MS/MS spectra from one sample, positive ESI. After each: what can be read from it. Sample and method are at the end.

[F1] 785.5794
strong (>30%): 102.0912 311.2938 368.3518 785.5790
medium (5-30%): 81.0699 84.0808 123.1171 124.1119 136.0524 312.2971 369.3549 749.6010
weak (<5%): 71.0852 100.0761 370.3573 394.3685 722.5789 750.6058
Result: Low-mass fragments fit 124.1119 C8H14N+, 123.1171 C9H15+, 84.0808 C5H10N+, 81.0699 C6H9+. It comes off at 1381 s.

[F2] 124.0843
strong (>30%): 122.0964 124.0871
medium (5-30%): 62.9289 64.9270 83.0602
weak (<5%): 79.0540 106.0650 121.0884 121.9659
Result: No annotation. It comes off at 1374 s.

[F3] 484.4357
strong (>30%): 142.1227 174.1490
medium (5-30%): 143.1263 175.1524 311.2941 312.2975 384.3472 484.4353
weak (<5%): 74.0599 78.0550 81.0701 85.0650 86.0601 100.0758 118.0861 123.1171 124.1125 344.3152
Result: Tentative composition C29H58NO4+. Class: Fatty Acyls. (p = 0.82). It comes off at 1378 s.
Annotated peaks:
- 484.4353 = precursor
- 384.3472 = C23H46NO3+ (loss of C6H12O)
- 344.3152 = C20H42NO3+ (loss of C9H16O)
- 311.2941 = C20H39O2+ (loss of C9H19NO2)
- 174.1490 = C9H20NO2+
- 142.1227 = C8H16NO+
- 74.0599 = C3H8NO+

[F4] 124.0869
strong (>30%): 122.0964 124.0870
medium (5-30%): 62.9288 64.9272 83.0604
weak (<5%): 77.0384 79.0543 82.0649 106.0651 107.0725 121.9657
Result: Tentative composition C6H10N3+. The call may need more than this one scan. It comes off at 1376 s.

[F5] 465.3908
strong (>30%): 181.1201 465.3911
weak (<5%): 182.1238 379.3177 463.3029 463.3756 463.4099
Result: Tentative composition C27H54NaO4+. It comes off at 1369 s.
Annotated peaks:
- 465.3911 = precursor
- 379.3177 = C22H44NaO3+ (loss of C5H10O)
- 181.1201 = C9H18NaO2+

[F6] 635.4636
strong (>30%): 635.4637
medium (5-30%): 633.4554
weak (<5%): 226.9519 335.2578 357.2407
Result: Tentative composition C39H64NaO5+. It comes off at 1369 s.

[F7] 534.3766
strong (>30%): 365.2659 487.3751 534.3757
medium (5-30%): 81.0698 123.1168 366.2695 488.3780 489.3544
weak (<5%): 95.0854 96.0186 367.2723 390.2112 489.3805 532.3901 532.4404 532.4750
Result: Tentative composition C29H53NNaO6+. (p = 0.63). It comes off at 1349 s.
Annotated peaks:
- 534.3757 = precursor
- 489.3544 = C28H50NaO5+ (loss of CH3NO)
- 365.2659 = C20H38NaO4+ (loss of C9H15NO2)
- 123.1168 = C9H15+
- 81.0698 = C6H9+

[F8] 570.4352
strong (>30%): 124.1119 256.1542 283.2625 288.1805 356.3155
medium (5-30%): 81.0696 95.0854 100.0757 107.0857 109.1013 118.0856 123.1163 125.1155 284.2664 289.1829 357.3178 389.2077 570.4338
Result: Tentative composition C32H60NO7+. (p = 0.85). It comes off at 1357 s.
Annotated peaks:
- 570.4338 = precursor
- 356.3155 = C21H42NO3+
- 288.1805 = C14H26NO5+
- 283.2625 = C18H35O2+
- 256.1542 = C13H22NO4+
- 124.1119 = C8H14N+
- 123.1163 = C9H15+
- 118.0856 = C5H12NO2+
- 109.1013 = C8H13+
- 107.0857 = C8H11+
- 100.0757 = C5H10NO+
- 95.0854 = C7H11+
- 81.0696 = C6H9+

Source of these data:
Sample origin: Pseudo-nitzschia multistriata
Mass spectrometer: Bruker Daltonics maXis series
Study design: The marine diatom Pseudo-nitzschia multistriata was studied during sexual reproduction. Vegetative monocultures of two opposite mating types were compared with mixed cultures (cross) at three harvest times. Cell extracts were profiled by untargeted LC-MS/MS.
Material: cell pellet endo-metabolites
Medium: artificial sea water
Title: MetaboLights MTBLS1714 - GNPS A metabolomics exploration of the sexual phase in the marine diatom Pseudo-nitzschia multistriata
MassIVE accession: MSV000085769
